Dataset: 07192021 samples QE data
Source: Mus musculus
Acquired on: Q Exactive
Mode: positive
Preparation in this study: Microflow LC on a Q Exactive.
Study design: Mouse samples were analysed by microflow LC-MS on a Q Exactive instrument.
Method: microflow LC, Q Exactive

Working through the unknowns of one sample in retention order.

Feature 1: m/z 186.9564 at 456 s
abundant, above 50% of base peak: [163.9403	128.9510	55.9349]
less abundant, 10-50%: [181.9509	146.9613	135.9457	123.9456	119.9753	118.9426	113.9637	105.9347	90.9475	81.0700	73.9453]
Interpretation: Likely inorganic or metal-containing ion.

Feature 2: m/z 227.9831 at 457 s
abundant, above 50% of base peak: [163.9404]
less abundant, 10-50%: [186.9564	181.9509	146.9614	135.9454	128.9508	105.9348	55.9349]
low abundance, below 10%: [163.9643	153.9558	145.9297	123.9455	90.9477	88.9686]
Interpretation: Likely inorganic or metal-containing ion.

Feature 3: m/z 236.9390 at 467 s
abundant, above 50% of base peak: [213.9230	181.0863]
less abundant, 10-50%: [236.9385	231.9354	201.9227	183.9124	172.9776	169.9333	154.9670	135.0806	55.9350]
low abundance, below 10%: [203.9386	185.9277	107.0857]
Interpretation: Likely inorganic or metal-containing ion.

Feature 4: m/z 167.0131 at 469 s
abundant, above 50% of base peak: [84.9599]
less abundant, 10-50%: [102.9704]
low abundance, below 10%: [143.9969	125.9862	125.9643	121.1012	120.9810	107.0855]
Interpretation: Likely inorganic or metal-containing ion.

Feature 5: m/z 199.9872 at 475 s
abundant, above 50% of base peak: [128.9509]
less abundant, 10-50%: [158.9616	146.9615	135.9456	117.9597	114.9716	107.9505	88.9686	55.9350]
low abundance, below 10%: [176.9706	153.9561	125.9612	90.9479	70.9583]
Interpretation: Likely inorganic or metal-containing ion.

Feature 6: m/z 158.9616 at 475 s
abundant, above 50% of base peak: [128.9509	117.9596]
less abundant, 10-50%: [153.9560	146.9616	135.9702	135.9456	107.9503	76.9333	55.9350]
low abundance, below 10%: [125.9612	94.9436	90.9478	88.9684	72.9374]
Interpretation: Likely inorganic or metal-containing ion.

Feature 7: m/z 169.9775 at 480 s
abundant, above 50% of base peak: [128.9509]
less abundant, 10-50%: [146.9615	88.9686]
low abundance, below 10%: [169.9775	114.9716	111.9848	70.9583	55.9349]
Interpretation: Likely inorganic or metal-containing ion.

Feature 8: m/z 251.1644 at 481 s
abundant, above 50% of base peak: [251.1643 [precursor]	195.1017 [C11H15O3+]]
less abundant, 10-50%: [139.0388 [C7H7O3+]	57.0704 [C4H9+]]
low abundance, below 10%: [233.1522	233.1188	227.9455	209.9807	209.9441	209.1362	187.0285	186.9658	109.1013 [C8H13+]	107.0855]
Interpretation: Tentatively 3,5-Di-Tert-Butyl-4-Hydroxybenzoic Acid, CC(C)(C)c1cc(C(=O)O)cc(C(C)(C)C)c1O (C15H22O3, [M+H]+).
Possible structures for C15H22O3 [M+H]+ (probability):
3,5-Di-Tert-Butyl-4-Hydroxybenzoic Acid, CC(C)(C)c1cc(C(=O)O)cc(C(C)(C)C)c1O (68%)
none of these (32%)

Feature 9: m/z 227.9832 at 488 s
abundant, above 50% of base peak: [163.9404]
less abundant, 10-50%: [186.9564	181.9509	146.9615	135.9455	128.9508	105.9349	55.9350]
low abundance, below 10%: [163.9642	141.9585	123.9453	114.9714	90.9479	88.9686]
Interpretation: Likely inorganic or metal-containing ion.

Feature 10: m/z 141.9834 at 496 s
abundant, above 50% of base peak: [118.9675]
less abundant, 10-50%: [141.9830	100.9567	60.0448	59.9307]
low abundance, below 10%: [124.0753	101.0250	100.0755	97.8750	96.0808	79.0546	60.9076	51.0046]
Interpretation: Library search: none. No confident formula.

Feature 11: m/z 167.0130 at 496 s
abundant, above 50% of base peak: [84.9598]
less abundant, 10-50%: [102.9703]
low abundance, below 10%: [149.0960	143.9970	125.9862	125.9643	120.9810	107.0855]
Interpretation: Likely inorganic or metal-containing ion.

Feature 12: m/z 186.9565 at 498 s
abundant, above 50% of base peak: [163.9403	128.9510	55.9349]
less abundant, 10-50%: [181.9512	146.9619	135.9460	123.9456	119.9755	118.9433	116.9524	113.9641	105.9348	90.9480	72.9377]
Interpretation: Likely inorganic or metal-containing ion.

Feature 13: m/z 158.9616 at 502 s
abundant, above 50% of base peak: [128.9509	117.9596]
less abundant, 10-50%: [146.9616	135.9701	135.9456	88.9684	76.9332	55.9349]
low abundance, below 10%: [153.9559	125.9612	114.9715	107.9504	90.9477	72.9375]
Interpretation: Likely inorganic or metal-containing ion.

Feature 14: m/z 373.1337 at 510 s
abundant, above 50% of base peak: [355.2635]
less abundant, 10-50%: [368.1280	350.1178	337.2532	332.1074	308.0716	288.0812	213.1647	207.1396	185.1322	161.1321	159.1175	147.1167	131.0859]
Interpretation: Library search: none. No confident formula.

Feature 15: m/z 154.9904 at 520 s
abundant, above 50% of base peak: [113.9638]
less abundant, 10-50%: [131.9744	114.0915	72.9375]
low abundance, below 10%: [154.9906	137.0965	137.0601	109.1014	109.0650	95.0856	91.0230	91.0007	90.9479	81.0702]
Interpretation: Probably not a sample metabolite as such: iron adduct ion, FeC4H7N2O+.

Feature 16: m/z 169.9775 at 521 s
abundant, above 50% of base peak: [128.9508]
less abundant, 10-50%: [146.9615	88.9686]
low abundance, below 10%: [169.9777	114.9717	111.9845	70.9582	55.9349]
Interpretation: Likely inorganic or metal-containing ion.

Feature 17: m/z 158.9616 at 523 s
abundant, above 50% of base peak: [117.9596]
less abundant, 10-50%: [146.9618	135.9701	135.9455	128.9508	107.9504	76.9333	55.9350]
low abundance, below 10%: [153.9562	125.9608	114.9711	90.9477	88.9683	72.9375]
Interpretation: Likely inorganic or metal-containing ion.

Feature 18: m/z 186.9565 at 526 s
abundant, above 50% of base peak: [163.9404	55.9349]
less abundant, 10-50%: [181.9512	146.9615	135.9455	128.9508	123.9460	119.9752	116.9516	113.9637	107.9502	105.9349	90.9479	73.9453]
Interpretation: Likely inorganic or metal-containing ion.

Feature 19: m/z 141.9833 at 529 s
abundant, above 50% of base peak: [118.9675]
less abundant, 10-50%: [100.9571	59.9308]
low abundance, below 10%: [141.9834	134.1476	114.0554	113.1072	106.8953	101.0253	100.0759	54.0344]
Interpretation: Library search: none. No confident formula.

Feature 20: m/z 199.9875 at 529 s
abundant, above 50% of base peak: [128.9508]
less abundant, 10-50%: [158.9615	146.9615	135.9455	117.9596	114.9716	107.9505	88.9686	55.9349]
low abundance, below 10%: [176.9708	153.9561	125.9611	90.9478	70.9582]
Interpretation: Likely inorganic or metal-containing ion.

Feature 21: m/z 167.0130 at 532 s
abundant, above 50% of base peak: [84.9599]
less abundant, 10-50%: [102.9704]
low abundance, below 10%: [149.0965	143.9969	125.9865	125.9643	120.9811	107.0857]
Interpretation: Likely inorganic or metal-containing ion.

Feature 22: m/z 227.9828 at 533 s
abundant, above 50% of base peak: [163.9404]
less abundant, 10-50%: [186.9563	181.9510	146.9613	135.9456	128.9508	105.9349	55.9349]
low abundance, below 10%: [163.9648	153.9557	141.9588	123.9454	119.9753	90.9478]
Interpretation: Likely inorganic or metal-containing ion.

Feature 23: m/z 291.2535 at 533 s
abundant, above 50% of base peak: [89.0598]
less abundant, 10-50%: [151.0965 [C6H15O4+]	133.0860	85.1012 [C6H13+]	71.0858 [C5H11+]	57.0704 [C4H9+]]
low abundance, below 10%: [245.1080	221.2471	107.0708	95.0865	51.9192]
Interpretation: [M+H]+ of C16H34O4; probably 2-[2-(2-decoxyethoxy)ethoxy]ethanol, CCCCCCCCCCOCCOCCOCCO or a near isomer.
Possible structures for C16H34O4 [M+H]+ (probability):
2-[2-(2-decoxyethoxy)ethoxy]ethanol, CCCCCCCCCCOCCOCCOCCO (73%)
none of these (27%)

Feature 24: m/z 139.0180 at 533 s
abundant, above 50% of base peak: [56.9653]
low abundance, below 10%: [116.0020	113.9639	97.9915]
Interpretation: Probably not a sample metabolite as such: calcium adduct ion, CaC4H7N2O+.

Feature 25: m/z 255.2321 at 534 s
abundant, above 50% of base peak: [219.2109 [C16H27+]	214.2168	57.0704 [C4H9+]]
less abundant, 10-50%: [163.1481	149.1322	135.1171 [C10H15+]	121.1015 [C9H13+]	109.1012 [C8H13+]	97.1013 [C7H13+]	95.0858 [C7H11+]	83.0857 [C6H11+]	81.0700 [C6H9+]	71.0859 [C5H11+]	69.0703 [C5H9+]]
Interpretation: The ion is C16H31O2+. Likely class: Fatty Acyls.

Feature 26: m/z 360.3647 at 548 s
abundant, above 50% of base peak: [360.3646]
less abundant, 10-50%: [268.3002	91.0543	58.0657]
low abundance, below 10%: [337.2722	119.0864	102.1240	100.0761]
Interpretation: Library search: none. No confident formula.

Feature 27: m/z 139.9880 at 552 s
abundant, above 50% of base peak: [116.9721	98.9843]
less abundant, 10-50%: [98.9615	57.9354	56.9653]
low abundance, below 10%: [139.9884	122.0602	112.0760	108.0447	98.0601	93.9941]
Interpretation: Likely inorganic or metal-containing ion.

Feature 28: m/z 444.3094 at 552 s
abundant, above 50% of base peak: [299.1622 [C12H28O6P+]	199.0731 [C6H16O5P+]	57.0704 [C4H9+]]
less abundant, 10-50%: [399.2510 [C18H40O7P+]	143.0109 [C2H8O5P+]	101.0962 [C6H13O+]	83.0858 [C6H11+]	55.0548 [C4H7+]]
low abundance, below 10%: [124.9999	98.9843 [H4O4P+]	97.9851	59.0497 [C3H7O+]	51.8950]
Interpretation: Likely formula C20H43O7P ([M+NH4]+, ion C20H47NO7P+).

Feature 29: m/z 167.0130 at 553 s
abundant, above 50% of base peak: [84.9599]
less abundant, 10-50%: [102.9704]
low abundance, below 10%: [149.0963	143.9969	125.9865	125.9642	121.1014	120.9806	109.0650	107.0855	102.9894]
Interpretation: Likely inorganic or metal-containing ion.
